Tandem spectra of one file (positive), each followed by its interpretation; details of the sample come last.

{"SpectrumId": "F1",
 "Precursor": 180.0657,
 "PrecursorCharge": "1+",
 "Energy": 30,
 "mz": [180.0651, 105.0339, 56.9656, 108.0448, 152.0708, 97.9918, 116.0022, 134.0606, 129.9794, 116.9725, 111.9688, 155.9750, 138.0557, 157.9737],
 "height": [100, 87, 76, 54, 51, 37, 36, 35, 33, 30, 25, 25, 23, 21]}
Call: Ion C9H10NO3+, likely [M+H]+ of C9H9NO3; structure open. Retention 422 s.

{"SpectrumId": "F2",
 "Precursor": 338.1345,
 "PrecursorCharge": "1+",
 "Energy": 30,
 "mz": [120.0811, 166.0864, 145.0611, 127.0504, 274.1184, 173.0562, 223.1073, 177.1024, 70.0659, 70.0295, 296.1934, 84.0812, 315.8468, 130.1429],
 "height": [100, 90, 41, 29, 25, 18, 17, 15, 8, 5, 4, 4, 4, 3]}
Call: Tentatively Asp-Gly-Phe, NC(CC(=O)O)C(=O)NCC(=O)NC(Cc1ccccc1)C(=O)O or a related isomer (C15H19N3O6, [M+H]+). Retention 422 s.
Ranked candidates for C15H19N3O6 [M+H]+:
  Asp-Gly-Phe, NC(CC(=O)O)C(=O)NCC(=O)NC(Cc1ccccc1)C(=O)O, p=63%
  other, p=37%

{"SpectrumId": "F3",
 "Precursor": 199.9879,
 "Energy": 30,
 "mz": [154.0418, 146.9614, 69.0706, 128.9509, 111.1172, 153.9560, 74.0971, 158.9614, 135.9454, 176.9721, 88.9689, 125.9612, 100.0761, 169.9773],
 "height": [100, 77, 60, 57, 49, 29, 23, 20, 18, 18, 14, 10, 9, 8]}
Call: Reads as iron adduct ion (FeC5H8N2O3+). Retention 422 s.

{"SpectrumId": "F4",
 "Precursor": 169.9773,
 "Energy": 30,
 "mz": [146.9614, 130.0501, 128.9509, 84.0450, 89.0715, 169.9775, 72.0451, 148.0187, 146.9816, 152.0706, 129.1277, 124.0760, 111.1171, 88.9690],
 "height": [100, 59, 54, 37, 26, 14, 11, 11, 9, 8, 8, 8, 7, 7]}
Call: Reads as iron adduct ion (FeC4H6N2O2+). Retention 422 s.

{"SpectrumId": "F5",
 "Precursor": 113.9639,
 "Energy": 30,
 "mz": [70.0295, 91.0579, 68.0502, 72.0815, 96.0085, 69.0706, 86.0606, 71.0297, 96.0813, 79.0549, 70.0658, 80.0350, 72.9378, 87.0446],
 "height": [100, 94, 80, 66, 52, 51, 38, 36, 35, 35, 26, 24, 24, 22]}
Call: Unassigned. The spectrum may be mixed. Retention 423 s.

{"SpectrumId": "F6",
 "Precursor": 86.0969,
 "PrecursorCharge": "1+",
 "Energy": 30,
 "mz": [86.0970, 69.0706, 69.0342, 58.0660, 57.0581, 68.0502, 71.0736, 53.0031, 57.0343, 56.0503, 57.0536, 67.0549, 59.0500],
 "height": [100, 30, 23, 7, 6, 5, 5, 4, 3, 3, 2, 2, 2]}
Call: Precursor loses NH3 to 69.0706, C2H4 to 58.0660. Small ions: 69.0706 C5H9+. Retention 423 s.

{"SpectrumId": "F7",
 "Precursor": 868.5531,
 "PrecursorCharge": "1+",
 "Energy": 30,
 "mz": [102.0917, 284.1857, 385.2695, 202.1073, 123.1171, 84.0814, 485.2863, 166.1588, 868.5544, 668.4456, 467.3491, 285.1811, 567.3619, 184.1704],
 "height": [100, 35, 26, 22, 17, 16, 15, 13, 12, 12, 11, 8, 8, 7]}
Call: Small ions: 123.1171 C9H15+, 102.0917 C5H12NO+, 84.0814 C5H10N+. Possible markers: 84.0814 (lysine or pipecolate immonium). Retention 423 s.

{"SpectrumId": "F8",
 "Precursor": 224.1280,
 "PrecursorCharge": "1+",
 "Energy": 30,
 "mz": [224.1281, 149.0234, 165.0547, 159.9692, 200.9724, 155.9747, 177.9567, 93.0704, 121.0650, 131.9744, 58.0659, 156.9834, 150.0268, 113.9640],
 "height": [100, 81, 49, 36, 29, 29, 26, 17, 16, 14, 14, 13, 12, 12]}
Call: Ion formula probably C12H18NO3+. Some main peaks are unassigned, so the spectrum may be mixed. Retention 424 s.

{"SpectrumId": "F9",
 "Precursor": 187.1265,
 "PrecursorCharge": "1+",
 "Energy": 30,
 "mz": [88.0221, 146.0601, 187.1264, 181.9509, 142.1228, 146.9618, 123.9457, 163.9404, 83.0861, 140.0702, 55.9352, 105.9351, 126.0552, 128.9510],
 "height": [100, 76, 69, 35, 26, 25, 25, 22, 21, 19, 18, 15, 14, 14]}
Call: Ion formula probably C9H19N2S+. The call may need more than this one scan. Some main peaks are unassigned, so the spectrum may be mixed. The spectrum may be mixed. Retention 425 s.

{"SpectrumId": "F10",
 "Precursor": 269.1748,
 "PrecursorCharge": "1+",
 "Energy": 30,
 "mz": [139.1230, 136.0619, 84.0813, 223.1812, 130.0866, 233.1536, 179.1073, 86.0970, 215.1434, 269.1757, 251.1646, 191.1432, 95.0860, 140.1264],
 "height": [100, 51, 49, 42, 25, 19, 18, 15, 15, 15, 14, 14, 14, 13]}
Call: Precursor loses H2O to 251.1646, 2 H2O to 233.1536, 3 H2O to 215.1434. Small ions: 139.1230 C8H15N2+, 86.0970 C5H12N+, 84.0813 C5H10N+. Possible markers: 86.0970 (leucine or isoleucine immonium), 84.0813 (lysine or pipecolate immonium). Retention 425 s.

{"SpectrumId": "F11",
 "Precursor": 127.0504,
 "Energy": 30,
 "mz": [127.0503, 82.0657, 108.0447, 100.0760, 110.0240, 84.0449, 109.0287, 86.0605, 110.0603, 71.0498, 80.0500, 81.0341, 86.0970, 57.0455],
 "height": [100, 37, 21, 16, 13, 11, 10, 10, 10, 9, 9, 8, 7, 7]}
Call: Ion C5H7N2O2+, likely [M+H]+ of C5H6N2O2; structure open. The spectrum may be mixed. Retention 425 s.

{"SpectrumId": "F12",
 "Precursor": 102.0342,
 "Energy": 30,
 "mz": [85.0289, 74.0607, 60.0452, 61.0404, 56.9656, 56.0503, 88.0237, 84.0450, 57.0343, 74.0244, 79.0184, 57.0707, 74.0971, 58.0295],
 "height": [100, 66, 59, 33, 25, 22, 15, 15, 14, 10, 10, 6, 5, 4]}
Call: Not annotated. The spectrum may be mixed. Retention 425 s.

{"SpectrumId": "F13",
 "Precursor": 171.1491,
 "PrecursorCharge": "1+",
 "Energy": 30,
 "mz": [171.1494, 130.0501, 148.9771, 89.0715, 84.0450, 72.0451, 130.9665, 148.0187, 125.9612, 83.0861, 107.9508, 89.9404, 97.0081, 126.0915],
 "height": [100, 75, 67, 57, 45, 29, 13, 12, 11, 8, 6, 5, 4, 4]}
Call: Ion formula probably C9H19N2O+. Retention 426 s.

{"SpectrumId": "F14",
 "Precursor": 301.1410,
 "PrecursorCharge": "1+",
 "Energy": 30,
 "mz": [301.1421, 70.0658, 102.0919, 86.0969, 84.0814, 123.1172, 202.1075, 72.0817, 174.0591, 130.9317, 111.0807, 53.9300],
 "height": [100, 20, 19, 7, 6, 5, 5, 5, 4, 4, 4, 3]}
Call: Small ions: 102.0919 C5H12NO+, 86.0969 C5H12N+, 70.0658 C4H8N+. Possible markers: 86.0969 (leucine or isoleucine immonium), 70.0658 (proline immonium). Retention 426 s.

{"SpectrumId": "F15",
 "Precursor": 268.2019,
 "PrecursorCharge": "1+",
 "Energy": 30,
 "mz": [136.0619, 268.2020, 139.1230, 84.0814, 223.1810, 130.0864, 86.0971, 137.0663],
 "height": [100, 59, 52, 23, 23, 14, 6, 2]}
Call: Ion formula probably C14H26N3O2+. Another ion of the same compound would help confirm this. Retention 426 s.

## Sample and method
Sample origin: Mus musculus
Instrument: Thermo Q Exactive Orbitrap
Sample: treatment: sham surgery; method: positive mode; time: day 21 after surgery; material: kidney; strain: C57BL/6
Data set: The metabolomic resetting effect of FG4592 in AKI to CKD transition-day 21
